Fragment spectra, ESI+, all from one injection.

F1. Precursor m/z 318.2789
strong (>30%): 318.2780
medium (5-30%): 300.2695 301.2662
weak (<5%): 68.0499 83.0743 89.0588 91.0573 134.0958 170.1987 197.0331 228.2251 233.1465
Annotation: Composition C21H36NO+; not identified further. A better scan would help confirm this. Retention time: 2.2 min.
Peak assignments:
- m/z 68.0499 C4H6N+
- m/z 134.0958 C9H12N+
- m/z 300.2695 C21H34N+
- m/z 318.2780 C21H36NO+ (precursor)

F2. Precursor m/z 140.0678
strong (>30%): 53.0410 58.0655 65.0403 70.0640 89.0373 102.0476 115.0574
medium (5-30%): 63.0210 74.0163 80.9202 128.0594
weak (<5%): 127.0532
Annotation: Composition C5H11NNaO2+; not identified further. This ion alone may not settle the call. Some main peaks are unassigned, so the spectrum may be mixed. Retention time: 1.7 min.

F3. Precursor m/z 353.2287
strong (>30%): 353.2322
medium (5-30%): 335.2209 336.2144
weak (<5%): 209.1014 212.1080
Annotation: Tentative composition C18H34NaO5+. A better scan would help confirm this. Retention time: 1.9 min.
Peak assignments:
- m/z 335.2209 C18H32NaO4+
- m/z 353.2322 C18H34NaO5+ (precursor)

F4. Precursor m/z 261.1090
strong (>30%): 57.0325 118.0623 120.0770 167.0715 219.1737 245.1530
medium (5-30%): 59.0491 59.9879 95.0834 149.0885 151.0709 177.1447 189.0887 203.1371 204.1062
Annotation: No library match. Formula: undetermined. Low-mass fragments fit 59.0491 C3H7O+, 57.0325 C3H5O+. Retention time: 1.8 min.

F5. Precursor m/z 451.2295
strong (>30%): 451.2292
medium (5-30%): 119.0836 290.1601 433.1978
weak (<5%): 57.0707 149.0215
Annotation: C22H36NaO8+; most likely C22H36O8 as [M+Na]+. No structure assigned. This ion alone may not settle the call. Retention time: 1.8 min.
Peak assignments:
- m/z 57.0707 C4H9+
- m/z 451.2292 C22H36NaO8+ (precursor)

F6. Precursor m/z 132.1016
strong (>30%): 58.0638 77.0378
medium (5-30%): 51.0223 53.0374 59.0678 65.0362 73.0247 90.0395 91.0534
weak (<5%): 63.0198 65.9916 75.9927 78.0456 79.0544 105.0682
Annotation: C6H14NO2+; most likely C6H13NO2 as [M+H]+. No structure assigned. A better scan would help confirm this. Retention time: 2.0 min.
Peak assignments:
- m/z 51.0223 C4H3+
- m/z 53.0374 C4H5+
- m/z 58.0638 C3H8N+

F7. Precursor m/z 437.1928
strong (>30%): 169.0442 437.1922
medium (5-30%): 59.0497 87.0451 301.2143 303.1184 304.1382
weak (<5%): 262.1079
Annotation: Tentative composition C24H30NaO6+. This ion alone may not settle the call. Retention time: 2.1 min.

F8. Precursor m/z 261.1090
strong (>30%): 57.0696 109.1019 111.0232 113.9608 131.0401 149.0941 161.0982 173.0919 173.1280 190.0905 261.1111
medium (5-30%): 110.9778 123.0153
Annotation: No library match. Formula: undetermined. Low-mass fragments fit 109.1019 C8H13+, 57.0696 C4H9+. Retention time: 1.8 min.

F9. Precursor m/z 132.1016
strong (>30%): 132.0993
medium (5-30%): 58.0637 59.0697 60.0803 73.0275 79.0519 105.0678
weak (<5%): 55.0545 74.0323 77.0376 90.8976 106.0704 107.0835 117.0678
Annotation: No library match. Formula: undetermined. Precursor loses C3H9N to 73.0275. Low-mass fragments fit 73.0275 C3H5O2+, 60.0803 C3H10N+, 58.0637 C3H8N+, 55.0545 C4H7+. Retention time: 2.0 min.

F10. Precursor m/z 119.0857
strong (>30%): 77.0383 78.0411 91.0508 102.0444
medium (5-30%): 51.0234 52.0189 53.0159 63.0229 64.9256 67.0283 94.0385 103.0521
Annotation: Tentative composition C9H11+. May be an in-source fragment. Some main peaks are unassigned, so the spectrum may be mixed. Retention time: 2.2 min.

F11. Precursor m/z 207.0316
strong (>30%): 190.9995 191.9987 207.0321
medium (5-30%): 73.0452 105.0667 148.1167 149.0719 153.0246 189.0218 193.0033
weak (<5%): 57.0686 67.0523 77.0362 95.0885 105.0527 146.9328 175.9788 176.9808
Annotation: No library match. Formula: undetermined. Precursor loses H2O to 189.0218. Low-mass fragments fit 105.0527 C4H9O3+. Retention time: 1.9 min.

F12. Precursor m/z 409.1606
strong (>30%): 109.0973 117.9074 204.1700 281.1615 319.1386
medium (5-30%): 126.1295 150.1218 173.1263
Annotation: Tentative composition C22H26NaO6+. A better scan would help confirm this. Some main peaks are unassigned, so the spectrum may be mixed. Retention time: 2.0 min.

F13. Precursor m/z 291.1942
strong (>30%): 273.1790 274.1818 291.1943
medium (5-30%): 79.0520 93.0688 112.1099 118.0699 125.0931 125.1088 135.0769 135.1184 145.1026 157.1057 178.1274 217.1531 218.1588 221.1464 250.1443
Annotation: Tentative composition C18H27O3+. A better scan would help confirm this. Some main peaks are unassigned, so the spectrum may be mixed. Retention time: 1.9 min.

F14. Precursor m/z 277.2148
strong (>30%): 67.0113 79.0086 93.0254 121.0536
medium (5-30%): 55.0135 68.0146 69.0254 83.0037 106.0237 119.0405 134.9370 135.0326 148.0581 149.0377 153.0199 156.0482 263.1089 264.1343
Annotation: Tentative composition C18H29O2+. A better scan would help confirm this. Some main peaks are unassigned, so the spectrum may be mixed. Retention time: 2.3 min.

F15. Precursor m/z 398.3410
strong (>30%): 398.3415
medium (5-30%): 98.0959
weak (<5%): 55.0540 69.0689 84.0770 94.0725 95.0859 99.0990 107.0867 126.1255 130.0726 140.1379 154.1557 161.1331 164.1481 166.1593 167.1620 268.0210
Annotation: Tentatively Solanidine, CC1CCC2C(C)C3C(CC4C5CC=C6CC(O)CCC6(C)C5CCC43C)N2C1 or a related isomer (C27H43NO, [M+H]+). Class: Steroids and steroid derivatives. Retention time: 2.0 min.
Peak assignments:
- m/z 55.0540 C4H7+
- m/z 95.0859 C7H11+
- m/z 98.0959 C6H12N+
- m/z 161.1331 C12H17+
- m/z 166.1593 C11H20N+
- m/z 398.3415 C27H44NO+ (precursor)
Candidates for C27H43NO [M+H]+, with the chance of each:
- Solanidine, CC1CCC2C(C)C3C(CC4C5CC=C6CC(O)CCC6(C)C5CCC43C)N2C1, p=35%
- CC1CCC2C(C)C3C(CC4C5CCC6=CC(O)CCC6(C)C5CCC43C)N2C1, p=17%
- 5alpha-Solanidan-3-on, CC1CCC2C(C)C3C(CC4C5CCC6CC(=O)CCC6(C)C5CCC43C)N2C1, p=6%
- something else, p=42%

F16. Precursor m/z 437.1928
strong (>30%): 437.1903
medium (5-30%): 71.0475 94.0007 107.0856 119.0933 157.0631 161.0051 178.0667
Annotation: Tentative composition C24H30NaO6+. This ion alone may not settle the call. Retention time: 2.0 min.
Peak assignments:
- m/z 71.0475 C4H7O+
- m/z 107.0856 C8H11+
- m/z 161.0051 C3H6NaO6+
- m/z 437.1903 C24H30NaO6+ (precursor)

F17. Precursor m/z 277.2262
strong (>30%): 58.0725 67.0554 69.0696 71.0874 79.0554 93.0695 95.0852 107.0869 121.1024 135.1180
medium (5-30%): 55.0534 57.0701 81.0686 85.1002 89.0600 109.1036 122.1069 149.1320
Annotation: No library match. Formula: undetermined. Low-mass fragments fit 135.1180 C10H15+, 85.1002 C6H13+, 79.0554 C6H7+, 69.0696 C5H9+, 67.0554 C5H7+, 57.0701 C4H9+, 55.0534 C4H7+. Retention time: 2.3 min.

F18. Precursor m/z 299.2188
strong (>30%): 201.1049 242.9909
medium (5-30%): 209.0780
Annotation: Tentative composition C17H31O4+. This ion alone may not settle the call. Retention time: 2.3 min.

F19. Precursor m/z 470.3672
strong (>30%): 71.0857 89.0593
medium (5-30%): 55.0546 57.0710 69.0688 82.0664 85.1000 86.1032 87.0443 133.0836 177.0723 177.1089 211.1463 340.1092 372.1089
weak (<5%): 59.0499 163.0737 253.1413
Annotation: Tentatively CCCCCCCCCOCCOCCOCCOCCOCCOCCOCCO or a related isomer (C23H48O8, [M+NH4]+). Class: Organooxygen compounds. Retention time: 2.2 min.
Peak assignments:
- m/z 55.0546 C4H7+
- m/z 57.0710 C4H9+
- m/z 59.0499 C3H7O+
- m/z 69.0688 C5H9+
- m/z 71.0857 C5H11+
- m/z 85.1000 C6H13+
- m/z 87.0443 C4H7O2+
- m/z 89.0593 C4H9O2+
- m/z 211.1463 C16H19+
- m/z 253.1413 C14H21O4+
Candidates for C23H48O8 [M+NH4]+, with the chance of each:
- CCCCCCCCCOCCOCCOCCOCCOCCOCCOCCO, p=41%
- CCC(C)CCCCCOCCOCCOCCOCCOCCOCCOCCO (in silico), p=3%
- CC(C)CCCCCCOCCOCCOCCOCCOCCOCCOCCO (in silico), p=3%
- something else, p=53%

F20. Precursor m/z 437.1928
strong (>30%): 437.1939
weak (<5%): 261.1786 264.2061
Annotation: Tentative composition C24H30NaO6+. This ion alone may not settle the call. Retention time: 2.1 min.

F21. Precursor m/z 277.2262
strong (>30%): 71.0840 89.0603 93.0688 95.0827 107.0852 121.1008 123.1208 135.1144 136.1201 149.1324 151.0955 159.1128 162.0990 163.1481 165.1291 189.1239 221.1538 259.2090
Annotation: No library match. Formula: undetermined. Low-mass fragments fit 163.1481 C12H19+, 149.1324 C11H17+, 71.0840 C5H11+. Retention time: 2.3 min.

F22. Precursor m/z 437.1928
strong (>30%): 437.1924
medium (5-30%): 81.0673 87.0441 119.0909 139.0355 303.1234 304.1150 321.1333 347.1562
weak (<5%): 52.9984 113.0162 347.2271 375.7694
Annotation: Tentative composition C24H30NaO6+. This ion alone may not settle the call. Retention time: 2.1 min.
Peak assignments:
- m/z 52.9984 CH2NaO+
- m/z 87.0441 C4H7O2+
- m/z 139.0355 C5H8NaO3+
- m/z 303.1234 C17H19O5+
- m/z 321.1333 C17H21O6+
- m/z 437.1924 C24H30NaO6+ (precursor)

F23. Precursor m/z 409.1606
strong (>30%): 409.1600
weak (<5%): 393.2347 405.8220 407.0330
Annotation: Tentative composition C22H26NaO6+. A better scan would help confirm this. Retention time: 2.0 min.

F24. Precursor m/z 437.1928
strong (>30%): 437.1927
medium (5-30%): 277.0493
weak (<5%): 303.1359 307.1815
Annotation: Tentative composition C24H30NaO6+. This ion alone may not settle the call. Retention time: 2.1 min.

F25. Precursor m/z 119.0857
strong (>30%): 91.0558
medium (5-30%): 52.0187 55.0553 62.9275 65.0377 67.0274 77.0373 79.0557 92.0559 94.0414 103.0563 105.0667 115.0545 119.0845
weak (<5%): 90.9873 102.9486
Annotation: Composition C9H11+; not identified further. A better scan would help confirm this. Some main peaks are unassigned, so the spectrum may be mixed. Retention time: 2.2 min.

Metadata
Sample origin: Antarctic bacteria
MS platform: Agilent QTOF
Study: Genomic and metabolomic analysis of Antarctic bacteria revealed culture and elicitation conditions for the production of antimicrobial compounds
